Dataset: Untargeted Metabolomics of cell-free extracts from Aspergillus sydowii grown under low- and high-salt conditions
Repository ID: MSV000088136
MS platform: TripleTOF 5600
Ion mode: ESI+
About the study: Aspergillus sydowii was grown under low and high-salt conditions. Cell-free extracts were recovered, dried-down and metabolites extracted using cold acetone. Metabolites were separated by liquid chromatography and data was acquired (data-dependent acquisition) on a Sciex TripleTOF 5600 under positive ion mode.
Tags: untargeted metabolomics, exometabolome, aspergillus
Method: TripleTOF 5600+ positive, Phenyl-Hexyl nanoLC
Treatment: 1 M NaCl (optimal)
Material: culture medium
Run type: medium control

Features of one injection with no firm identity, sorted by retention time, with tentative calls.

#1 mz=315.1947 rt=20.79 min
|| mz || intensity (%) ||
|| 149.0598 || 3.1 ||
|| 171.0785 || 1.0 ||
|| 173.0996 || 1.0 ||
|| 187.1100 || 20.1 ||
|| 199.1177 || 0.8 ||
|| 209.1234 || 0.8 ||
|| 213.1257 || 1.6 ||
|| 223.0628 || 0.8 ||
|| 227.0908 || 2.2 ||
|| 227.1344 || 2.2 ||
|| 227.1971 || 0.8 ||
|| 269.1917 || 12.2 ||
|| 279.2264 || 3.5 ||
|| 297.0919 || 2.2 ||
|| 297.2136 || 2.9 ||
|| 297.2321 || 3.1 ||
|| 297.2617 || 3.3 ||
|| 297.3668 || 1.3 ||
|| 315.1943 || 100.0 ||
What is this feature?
The ion is C20H27O3+.

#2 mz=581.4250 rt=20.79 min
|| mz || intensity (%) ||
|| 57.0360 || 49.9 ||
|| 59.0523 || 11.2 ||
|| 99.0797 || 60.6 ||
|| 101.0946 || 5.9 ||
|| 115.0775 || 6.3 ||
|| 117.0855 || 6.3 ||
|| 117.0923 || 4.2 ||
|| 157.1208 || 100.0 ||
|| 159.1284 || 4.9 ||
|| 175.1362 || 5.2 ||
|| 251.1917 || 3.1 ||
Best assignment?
The ion is C30H61O10+. A better scan would help confirm this.

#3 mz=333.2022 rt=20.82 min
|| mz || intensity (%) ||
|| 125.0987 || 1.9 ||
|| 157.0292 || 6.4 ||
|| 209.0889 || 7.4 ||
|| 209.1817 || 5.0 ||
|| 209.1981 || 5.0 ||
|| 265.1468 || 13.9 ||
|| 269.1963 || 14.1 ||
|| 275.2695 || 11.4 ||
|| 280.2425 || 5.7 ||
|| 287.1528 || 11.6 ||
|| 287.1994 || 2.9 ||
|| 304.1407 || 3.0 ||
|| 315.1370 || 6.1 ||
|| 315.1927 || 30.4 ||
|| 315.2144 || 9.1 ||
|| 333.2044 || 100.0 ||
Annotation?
Tentative composition C20H29O4+.

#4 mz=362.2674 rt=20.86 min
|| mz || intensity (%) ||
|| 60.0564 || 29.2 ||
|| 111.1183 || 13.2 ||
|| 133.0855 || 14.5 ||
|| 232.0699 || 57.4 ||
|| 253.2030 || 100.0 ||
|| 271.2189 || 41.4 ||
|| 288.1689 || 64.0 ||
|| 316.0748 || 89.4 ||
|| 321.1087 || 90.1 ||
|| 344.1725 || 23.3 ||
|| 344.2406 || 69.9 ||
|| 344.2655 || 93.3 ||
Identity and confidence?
Tentative composition C22H36NO3+. This ion alone may not settle the call.

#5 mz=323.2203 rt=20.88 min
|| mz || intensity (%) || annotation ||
|| 145.1008 || 8.1 || C11H13+ ||
|| 161.0948 || 9.0 ||  ||
|| 163.1125 || 13.3 || C11H15O+ ||
|| 187.1438 || 13.1 ||  ||
|| 201.1671 || 17.0 ||  ||
|| 211.1576 || 8.6 ||  ||
|| 227.1800 || 25.2 || C17H23+ ||
|| 229.1527 || 7.9 ||  ||
|| 235.1200 || 8.0 ||  ||
|| 235.1678 || 12.0 || C15H23O2+ ||
|| 245.1874 || 16.4 ||  ||
|| 247.1687 || 25.7 || C16H23O2+ ||
|| 259.2074 || 10.8 || C18H27O+ ||
|| 263.1988 || 11.5 || C17H27O2+ ||
|| 267.1467 || 10.9 ||  ||
|| 277.1924 || 8.7 ||  ||
|| 277.2220 || 8.7 ||  ||
|| 287.2008 || 46.3 || C19H27O2+ ||
|| 287.2303 || 7.6 ||  ||
|| 305.2096 || 25.8 || C19H29O3+ ||
|| 305.2262 || 12.5 ||  ||
|| 323.2198 || 100.0 || precursor ||
What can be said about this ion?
Likely formula C19H30O4 ([M+H]+, ion C19H31O4+). Confidence 0.72.
Possible structures for C19H30O4 [M+H]+ (probability): monacolin L acid, CC1C=C2C=CC(C)C(CCC(O)CC(O)CC(=O)O)C2CC1 0.20; 17-hydroxy-1-oxo-2,3-seco-androstan-3-oic acid, CC(=O)C1(C)C(CC(=O)O)CCC2C3CCC(O)C3(C)CCC21 0.05; not listed 0.75

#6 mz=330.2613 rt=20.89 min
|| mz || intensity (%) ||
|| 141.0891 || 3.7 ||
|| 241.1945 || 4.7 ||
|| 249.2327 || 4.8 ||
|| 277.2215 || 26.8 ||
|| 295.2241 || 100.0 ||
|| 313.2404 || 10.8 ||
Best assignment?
Tentative composition C18H36NO4+. The call may need more than this one scan.

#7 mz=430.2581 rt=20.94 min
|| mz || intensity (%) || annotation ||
|| 60.0487 || 6.5 ||  ||
|| 117.0553 || 7.7 || C5H9O3+ ||
|| 119.0852 || 100.0 || C9H11+ ||
|| 133.0630 || 5.3 ||  ||
|| 135.0797 || 13.5 || C9H11O+ ||
|| 215.0998 || 3.3 ||  ||
|| 216.1229 || 28.7 || C10H18NO4+ ||
|| 251.1266 || 33.9 ||  ||
|| 265.1055 || 4.6 ||  ||
|| 279.1247 || 14.7 ||  ||
|| 341.0268 || 4.2 ||  ||
|| 342.0220 || 8.7 ||  ||
|| 342.1428 || 4.2 ||  ||
|| 354.2041 || 4.2 || C15H33NO6P+ ||
|| 385.2014 || 88.6 || C16H34O8P+ ||
|| 412.3062 || 9.5 ||  ||
What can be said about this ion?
Tentative composition C18H41NO8P+. This ion alone may not settle the call. Confidence 0.67.

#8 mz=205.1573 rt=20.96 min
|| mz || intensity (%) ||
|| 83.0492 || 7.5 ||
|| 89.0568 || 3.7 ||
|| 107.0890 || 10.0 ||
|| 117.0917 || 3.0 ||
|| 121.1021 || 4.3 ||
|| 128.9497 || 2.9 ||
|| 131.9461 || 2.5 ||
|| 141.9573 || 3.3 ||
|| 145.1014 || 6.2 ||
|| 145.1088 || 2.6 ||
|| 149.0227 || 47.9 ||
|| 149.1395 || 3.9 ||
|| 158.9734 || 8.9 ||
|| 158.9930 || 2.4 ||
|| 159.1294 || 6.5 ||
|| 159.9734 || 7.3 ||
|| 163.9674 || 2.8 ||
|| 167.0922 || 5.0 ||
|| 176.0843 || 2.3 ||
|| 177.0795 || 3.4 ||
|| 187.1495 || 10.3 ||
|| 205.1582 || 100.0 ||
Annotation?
Tentative composition C14H21O+.

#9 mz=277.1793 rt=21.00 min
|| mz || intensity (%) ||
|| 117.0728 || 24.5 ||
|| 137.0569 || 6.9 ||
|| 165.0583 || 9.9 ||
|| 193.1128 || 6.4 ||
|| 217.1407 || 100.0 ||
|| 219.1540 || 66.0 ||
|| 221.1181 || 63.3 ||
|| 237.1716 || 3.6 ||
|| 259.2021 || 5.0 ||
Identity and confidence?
Tentative composition C17H25O3+. This ion alone may not settle the call.

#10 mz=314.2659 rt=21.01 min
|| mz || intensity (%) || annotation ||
|| 91.0536 || 4.8 || C7H7+ ||
|| 95.0828 || 3.7 ||  ||
|| 105.0732 || 5.2 ||  ||
|| 123.1207 || 10.5 ||  ||
|| 149.1320 || 7.7 || C11H17+ ||
|| 225.1213 || 3.8 ||  ||
|| 233.2325 || 5.8 ||  ||
|| 241.1133 || 7.8 ||  ||
|| 243.2132 || 11.8 || C18H27+ ||
|| 251.2469 || 4.0 ||  ||
|| 254.8631 || 4.0 ||  ||
|| 254.8760 || 4.0 ||  ||
|| 261.2297 || 20.4 ||  ||
|| 273.0389 || 8.3 ||  ||
|| 278.2130 || 6.3 ||  ||
|| 279.2352 || 100.0 || C18H31O2+ ||
|| 279.2635 || 4.2 ||  ||
|| 296.1472 || 8.7 ||  ||
|| 296.1764 || 8.7 ||  ||
|| 296.2298 || 10.8 ||  ||
|| 297.2388 || 68.4 ||  ||
|| 297.2615 || 6.5 ||  ||
What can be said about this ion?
Likely formula C18H35NO3 ([M+H]+, ion C18H36NO3+). Confidence 0.79.
Possible structures for C18H32O3 [M+NH4]+ (probability): 3-oxo-2-pentyl-cyclopentaneoctanoic acid, CCCCCC1C(=O)CCC1CCCCCCCC(=O)O 0.14; Rhizobialide, CCCCCCC(=O)CCCCCCCC1CCC(=O)O1 0.12; not listed 0.74

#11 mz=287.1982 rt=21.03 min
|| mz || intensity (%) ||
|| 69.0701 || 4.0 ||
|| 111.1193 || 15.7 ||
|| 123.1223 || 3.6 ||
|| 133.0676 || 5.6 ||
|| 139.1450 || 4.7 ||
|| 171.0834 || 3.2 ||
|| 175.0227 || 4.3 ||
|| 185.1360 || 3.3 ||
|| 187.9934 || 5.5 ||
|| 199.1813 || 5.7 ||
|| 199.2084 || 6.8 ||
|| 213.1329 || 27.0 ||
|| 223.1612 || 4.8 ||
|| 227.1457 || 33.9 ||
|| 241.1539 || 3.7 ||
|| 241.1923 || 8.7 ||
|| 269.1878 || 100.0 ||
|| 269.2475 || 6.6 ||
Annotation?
Tentative composition C19H27O2+.

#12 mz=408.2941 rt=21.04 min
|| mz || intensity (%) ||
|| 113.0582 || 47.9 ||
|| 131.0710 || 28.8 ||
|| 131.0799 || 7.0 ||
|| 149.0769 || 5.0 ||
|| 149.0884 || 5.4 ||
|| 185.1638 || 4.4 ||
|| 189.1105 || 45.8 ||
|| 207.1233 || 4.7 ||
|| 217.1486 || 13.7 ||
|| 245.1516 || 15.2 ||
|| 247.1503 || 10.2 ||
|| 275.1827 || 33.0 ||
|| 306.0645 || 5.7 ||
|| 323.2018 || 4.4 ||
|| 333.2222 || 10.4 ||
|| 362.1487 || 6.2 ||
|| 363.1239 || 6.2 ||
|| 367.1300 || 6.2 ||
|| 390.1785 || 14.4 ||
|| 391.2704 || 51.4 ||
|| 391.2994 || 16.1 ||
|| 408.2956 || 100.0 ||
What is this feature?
Mass differences fit NH3 to 391.2704. Formula: undetermined. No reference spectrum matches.

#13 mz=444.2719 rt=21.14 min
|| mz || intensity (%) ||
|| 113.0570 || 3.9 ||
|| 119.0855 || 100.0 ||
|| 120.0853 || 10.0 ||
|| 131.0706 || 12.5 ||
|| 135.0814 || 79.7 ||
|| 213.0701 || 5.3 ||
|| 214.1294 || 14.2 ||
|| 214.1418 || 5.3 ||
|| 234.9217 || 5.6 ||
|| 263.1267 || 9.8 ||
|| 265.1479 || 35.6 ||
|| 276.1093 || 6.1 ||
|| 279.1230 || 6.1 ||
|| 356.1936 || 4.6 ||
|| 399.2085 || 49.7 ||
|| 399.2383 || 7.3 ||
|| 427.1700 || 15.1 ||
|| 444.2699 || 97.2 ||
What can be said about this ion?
Formula candidates: C26H38NO5+, score 0.49. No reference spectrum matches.

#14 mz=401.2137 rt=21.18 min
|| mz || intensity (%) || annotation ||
|| 55.0207 || 5.0 ||  ||
|| 69.0708 || 5.5 || C5H9+ ||
|| 113.0607 || 72.5 || C6H9O2+ ||
|| 119.0864 || 6.2 || C9H11+ ||
|| 120.0949 || 6.0 ||  ||
|| 133.1029 || 7.2 || C10H13+ ||
|| 141.0914 || 100.0 || C8H13O2+ ||
|| 199.0254 || 3.3 ||  ||
|| 199.1409 || 6.6 ||  ||
|| 267.0272 || 5.1 ||  ||
|| 313.1599 || 5.5 ||  ||
|| 313.1819 || 13.8 ||  ||
|| 337.1740 || 5.7 ||  ||
|| 355.0721 || 10.2 ||  ||
|| 355.1778 || 8.8 || C18H27O7+ ||
Annotation?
Tentative composition C20H33O8+. Confidence 0.85.

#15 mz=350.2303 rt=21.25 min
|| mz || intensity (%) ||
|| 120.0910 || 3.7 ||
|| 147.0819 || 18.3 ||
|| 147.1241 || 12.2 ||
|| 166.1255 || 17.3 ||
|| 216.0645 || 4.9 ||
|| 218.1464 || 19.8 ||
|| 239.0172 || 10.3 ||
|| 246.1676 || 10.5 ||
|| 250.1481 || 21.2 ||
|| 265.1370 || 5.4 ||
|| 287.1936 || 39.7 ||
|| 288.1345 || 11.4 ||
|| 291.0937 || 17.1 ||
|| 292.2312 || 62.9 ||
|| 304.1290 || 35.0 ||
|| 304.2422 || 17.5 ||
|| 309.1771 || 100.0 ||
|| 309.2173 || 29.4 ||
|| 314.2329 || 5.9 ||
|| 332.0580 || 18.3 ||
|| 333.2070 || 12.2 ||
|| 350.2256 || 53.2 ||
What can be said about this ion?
Mass differences fit NH3 to 333.2070. Fragments with one fitting formula: 147.1241 C5H15N4O+. Formula: undetermined. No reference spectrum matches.

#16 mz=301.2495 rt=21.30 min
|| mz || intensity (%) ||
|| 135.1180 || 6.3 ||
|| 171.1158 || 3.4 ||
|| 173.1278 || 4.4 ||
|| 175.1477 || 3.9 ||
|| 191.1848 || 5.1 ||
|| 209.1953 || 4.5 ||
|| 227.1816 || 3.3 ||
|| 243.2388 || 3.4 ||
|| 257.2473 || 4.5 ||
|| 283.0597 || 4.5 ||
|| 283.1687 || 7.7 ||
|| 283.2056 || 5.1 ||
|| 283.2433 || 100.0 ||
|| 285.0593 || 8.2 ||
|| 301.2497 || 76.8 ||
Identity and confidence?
Mass differences fit H2O to 283.2433. Fragments with one fitting formula: 135.1180 C10H15+. Formula candidates: C21H33O+, score 0.37. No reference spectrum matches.

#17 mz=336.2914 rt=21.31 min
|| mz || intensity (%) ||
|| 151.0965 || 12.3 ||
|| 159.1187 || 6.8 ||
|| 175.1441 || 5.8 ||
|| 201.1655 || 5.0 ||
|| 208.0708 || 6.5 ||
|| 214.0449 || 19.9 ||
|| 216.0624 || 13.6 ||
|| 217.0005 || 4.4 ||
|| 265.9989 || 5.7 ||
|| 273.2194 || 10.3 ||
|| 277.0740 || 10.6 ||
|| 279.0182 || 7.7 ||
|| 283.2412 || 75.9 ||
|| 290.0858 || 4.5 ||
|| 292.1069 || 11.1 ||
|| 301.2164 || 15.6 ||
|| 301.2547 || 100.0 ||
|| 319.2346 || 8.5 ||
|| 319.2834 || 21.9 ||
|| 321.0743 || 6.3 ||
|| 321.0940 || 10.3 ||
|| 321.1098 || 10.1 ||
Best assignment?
Formula candidates: C21H38NO2+, score 0.11. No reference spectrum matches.

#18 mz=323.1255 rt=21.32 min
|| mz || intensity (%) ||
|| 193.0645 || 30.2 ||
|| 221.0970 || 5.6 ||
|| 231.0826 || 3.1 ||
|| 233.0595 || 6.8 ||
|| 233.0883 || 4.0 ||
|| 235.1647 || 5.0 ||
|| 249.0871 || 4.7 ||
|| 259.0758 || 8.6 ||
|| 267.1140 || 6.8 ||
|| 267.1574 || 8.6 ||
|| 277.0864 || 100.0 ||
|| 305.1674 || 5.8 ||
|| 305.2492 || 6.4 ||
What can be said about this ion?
Mass differences fit C2H6O to 277.0864. Formula candidates: C12H23N2O6S+, score 0.10. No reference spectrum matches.

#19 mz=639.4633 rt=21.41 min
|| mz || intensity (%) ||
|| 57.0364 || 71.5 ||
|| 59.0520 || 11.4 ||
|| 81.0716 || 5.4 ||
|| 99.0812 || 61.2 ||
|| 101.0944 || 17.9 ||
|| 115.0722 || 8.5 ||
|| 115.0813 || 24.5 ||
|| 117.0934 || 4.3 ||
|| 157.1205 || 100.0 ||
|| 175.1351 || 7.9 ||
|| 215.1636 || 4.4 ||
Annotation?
Tentative composition C33H67O11+. This ion alone may not settle the call. Some main peaks are unassigned, so the spectrum may be mixed.

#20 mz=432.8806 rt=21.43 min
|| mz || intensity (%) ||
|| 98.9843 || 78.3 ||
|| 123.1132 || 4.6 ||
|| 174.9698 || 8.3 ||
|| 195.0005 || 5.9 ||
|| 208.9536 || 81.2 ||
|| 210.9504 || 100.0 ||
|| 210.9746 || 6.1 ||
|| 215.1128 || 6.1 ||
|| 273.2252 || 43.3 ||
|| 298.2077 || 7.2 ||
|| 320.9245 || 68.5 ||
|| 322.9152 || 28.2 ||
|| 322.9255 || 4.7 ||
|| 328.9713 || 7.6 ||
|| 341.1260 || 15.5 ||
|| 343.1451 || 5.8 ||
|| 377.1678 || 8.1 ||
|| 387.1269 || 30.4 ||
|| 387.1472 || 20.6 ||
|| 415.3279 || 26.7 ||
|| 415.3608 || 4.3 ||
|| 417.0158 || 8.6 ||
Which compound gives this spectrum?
Reads as inorganic or metal-containing ion. Confidence 0.80.

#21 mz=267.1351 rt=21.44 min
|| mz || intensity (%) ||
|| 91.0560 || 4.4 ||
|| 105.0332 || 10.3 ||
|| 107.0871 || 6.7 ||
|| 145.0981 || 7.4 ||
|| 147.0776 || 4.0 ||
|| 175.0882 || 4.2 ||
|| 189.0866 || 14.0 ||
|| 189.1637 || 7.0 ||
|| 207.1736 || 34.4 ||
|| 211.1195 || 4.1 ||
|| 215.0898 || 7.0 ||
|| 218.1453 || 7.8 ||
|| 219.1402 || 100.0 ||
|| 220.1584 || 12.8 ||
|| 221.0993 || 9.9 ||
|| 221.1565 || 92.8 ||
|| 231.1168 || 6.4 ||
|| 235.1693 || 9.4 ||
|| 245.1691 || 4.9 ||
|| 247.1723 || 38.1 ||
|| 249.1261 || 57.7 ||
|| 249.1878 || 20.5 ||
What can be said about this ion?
Mass differences fit H2O to 249.1261. Fragments with one fitting formula: 107.0871 C8H11+. Formula: undetermined. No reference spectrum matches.

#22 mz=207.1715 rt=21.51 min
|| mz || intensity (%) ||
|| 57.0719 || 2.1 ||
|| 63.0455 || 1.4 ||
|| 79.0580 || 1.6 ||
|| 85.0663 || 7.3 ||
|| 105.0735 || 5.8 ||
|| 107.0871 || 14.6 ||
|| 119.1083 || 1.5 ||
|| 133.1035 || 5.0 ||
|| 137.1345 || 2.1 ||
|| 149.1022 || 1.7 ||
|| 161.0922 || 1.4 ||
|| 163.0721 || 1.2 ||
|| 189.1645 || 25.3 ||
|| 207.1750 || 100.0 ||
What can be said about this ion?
Formula candidates: C14H23O+, score 0.90. Assuming C14H23O+: assigned ions: 189.1645 C14H21+, 137.1345 C10H17+, 107.0871 C8H11+, 85.0663 C5H9O+. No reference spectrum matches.
